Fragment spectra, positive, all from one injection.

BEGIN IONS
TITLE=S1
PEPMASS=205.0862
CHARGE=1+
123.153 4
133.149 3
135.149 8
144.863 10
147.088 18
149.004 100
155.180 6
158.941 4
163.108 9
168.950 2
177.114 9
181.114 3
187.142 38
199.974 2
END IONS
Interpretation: Tentative composition C12H13O3+. A better scan would help confirm this. Much of the strong signal is not assigned to this ion. Retention time: 560 s.

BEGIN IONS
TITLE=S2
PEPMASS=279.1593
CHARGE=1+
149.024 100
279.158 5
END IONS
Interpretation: Ion C16H23O4+, likely [M+H]+ of C16H22O4; structure open. Class: Benzene and substituted derivatives. Confidence 0.76. Retention time: 568 s.
Possible structures for C16H22O4 [M+H]+ (probability): Diisobutyl phthalate, CC(C)COC(=O)c1ccccc1C(=O)OCC(C)C: 26%; Dibutyl phthalate, CCCCOC(=O)c1ccccc1C(=O)OCCCC: 5%; Octyl hydrogen phthalate, CCCCCCCCOC(=O)c1ccccc1C(=O)O: 5%; not listed: 64%

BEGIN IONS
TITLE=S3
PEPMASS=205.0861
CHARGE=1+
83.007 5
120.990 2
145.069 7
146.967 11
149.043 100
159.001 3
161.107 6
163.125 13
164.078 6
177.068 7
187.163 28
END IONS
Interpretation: Tentative composition C12H13O3+. A better scan would help confirm this. Much of the strong signal is not assigned to this ion. Retention time: 611 s.

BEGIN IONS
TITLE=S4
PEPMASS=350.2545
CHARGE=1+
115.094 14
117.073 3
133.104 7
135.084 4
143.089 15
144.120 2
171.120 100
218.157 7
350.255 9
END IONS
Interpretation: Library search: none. Tentative formulas, best first: C21H36NOS+, score 0.16. Retention time: 571 s.

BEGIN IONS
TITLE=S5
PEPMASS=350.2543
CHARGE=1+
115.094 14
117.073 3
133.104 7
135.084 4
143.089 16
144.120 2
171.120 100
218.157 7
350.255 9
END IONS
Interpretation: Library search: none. Tentative formulas, best first: C21H36NOS+, score 0.17. Retention time: 519 s.

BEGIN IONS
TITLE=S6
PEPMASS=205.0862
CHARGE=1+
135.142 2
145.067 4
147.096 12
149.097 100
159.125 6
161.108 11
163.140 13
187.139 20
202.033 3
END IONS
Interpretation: Tentative composition C12H13O3+. A better scan would help confirm this. Confidence 0.80. Retention time: 539 s.

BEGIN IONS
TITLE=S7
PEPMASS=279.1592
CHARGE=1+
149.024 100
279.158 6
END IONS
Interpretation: Ion C16H23O4+, likely [M+H]+ of C16H22O4; structure open. Class: Benzene and substituted derivatives. Confidence 0.82. Retention time: 609 s.
Possible structures for C16H22O4 [M+H]+ (probability): Dibutyl phthalate, CCCCOC(=O)c1ccccc1C(=O)OCCCC: 30%; Octyl hydrogen phthalate, CCCCCCCCOC(=O)c1ccccc1C(=O)O: 5%; Diisobutyl phthalate, CC(C)COC(=O)c1ccccc1C(=O)OCC(C)C: 4%; not listed: 61%

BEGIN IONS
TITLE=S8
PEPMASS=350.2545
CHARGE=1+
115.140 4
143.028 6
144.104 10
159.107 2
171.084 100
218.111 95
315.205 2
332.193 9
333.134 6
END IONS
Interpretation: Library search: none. Tentative formulas, best first: C21H36NOS+, score 0.25. Retention time: 629 s.

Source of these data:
MS platform: LTQ Velos ETD
Run type: blank
Method: lipidomics LC-MS/MS positive mode
Title: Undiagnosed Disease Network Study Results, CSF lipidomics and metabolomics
